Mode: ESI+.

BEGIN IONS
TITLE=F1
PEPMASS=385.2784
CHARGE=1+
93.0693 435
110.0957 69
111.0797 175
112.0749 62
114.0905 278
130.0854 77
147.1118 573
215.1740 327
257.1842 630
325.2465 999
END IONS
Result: Ion C19H37N4O4+, likely [M+H]+ of C19H36N4O4; structure open. Observed at 3.0 min.
Peak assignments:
  93.0693 C7H9+
  110.0957 C7H12N+
  111.0797 C7H11O+
  112.0749 C6H10NO+
  114.0905 C6H12NO+
  130.0854 C6H12NO2+
  147.1118 C6H15N2O2+
  215.1740 C11H23N2O2+
  257.1842 C13H25N2O3+
  325.2465 C18H33N2O3+ (loss of CH4N2O)

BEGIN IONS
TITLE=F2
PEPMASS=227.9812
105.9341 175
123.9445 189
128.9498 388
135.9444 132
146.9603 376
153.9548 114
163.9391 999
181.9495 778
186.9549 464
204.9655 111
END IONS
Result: Reads as inorganic or metal-containing ion. Observed at 1.3 min.

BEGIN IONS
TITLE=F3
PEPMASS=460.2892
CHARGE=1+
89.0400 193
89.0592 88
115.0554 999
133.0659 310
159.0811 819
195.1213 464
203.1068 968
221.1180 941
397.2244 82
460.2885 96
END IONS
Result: Small ions: 89.0592 C4H9O2+. Formula: undetermined. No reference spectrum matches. Observed at 1.5 min.

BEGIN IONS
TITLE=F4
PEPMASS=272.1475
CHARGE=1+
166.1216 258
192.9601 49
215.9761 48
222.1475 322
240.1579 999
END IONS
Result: Small ions: 166.1216 C10H16NO+. Formula candidates: C13H22NO5+, score 0.65. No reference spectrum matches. Observed at 3.2 min.

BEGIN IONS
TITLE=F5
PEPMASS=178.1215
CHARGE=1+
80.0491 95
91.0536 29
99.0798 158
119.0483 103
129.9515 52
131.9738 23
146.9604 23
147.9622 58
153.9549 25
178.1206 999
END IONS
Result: [M]+ of C11H16NO; best candidate, uncertain: 6-pyridin-1-ium-1-ylhexan-2-one, CC(=O)CCCC[n+]1ccccc1. Observed at 1.8 min.
Candidates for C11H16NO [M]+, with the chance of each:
  62% 6-pyridin-1-ium-1-ylhexan-2-one, CC(=O)CCCC[n+]1ccccc1
  38% none of these
Peak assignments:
  80.0491 C5H6N+ (loss of C6H10O)
  91.0536 C7H7+ (loss of C4H9NO)
  99.0798 C6H11O+ (loss of C5H5N)
  119.0483 C8H7O+ (loss of C3H9N)
  178.1206 precursor

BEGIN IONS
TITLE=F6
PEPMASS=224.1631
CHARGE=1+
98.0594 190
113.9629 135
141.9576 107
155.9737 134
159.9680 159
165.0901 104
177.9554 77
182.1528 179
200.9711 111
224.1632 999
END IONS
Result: Composition C13H22NO2+; not identified further. A better scan would help confirm this. Observed at 2.3 min.

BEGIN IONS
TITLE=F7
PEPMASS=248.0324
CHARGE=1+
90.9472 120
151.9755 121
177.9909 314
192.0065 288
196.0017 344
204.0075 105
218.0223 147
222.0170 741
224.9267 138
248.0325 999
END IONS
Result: Neutral losses: CH2O to 218.0223. Formula: undetermined. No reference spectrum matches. Observed at 1.5 min.

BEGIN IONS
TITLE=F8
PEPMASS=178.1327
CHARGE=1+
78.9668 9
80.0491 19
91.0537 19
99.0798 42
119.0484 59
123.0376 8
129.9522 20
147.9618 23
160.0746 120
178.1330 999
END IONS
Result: Tentative composition C10H16N3+. This spectrum alone may not be enough to confirm it. Observed at 2.4 min.

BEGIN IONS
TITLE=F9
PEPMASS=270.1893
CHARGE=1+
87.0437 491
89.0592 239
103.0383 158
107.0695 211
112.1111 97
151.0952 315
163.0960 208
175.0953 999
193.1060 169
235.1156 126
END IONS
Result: Ion C11H28NO6+, likely [M+NH4]+ of C11H24O6; structure open. Observed at 1.8 min.
Peak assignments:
  87.0437 C4H7O2+
  89.0592 C4H9O2+
  103.0383 C4H7O3+
  107.0695 C4H11O3+
  151.0952 C6H15O4+
  175.0953 C8H15O4+ (loss of C3H13NO2)
  193.1060 C8H17O5+ (loss of C3H11NO)

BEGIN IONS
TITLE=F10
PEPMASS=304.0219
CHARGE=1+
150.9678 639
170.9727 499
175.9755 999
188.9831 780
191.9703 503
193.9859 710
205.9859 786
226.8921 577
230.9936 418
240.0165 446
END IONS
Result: Reads as inorganic or metal-containing ion. Observed at 2.8 min.

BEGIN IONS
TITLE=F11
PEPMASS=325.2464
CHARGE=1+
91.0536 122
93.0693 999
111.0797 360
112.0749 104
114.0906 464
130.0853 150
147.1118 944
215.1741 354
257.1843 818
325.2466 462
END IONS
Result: Ion C18H33N2O3+, likely [M+H]+ of C18H32N2O3; structure open. Observed at 3.7 min.
Peak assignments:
  91.0536 C7H7+
  93.0693 C7H9+
  111.0797 C7H11O+
  112.0749 C6H10NO+
  114.0906 C6H12NO+
  130.0853 C6H12NO2+
  147.1118 C6H15N2O2+
  215.1741 C11H23N2O2+
  257.1843 C13H25N2O3+ (loss of C5H8)
  325.2466 precursor

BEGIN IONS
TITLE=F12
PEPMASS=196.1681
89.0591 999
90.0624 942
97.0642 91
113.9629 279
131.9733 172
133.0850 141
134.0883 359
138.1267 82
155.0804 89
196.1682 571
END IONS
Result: Tentative composition C12H22NO+. This spectrum alone may not be enough to confirm it. Much of the strong signal is not assigned to this ion. Observed at 1.6 min.

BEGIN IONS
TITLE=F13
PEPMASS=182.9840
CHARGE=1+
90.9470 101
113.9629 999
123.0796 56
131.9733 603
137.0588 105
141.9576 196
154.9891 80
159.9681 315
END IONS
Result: Reads as inorganic or metal-containing ion. A better scan would help confirm this. Observed at 2.5 min.

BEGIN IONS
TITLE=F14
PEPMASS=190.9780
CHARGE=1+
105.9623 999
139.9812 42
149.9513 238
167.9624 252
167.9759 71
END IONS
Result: Reads as inorganic or metal-containing ion. Observed at 1.4 min.

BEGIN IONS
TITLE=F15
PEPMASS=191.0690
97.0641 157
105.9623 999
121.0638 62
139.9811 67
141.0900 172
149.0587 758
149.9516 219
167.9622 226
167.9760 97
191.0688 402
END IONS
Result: Composition C11H11O3+; not identified further. Much of the strong signal is not assigned to this ion. Observed at 3.2 min.

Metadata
Source given for the study: environmental samples
Mass spectrometer: Q Exactive
Preparation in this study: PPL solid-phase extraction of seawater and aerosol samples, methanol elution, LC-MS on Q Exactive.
Time: bloom 1
Extract: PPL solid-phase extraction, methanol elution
Study: IIN - MART2018 Sea Spray Aerosol
Accession: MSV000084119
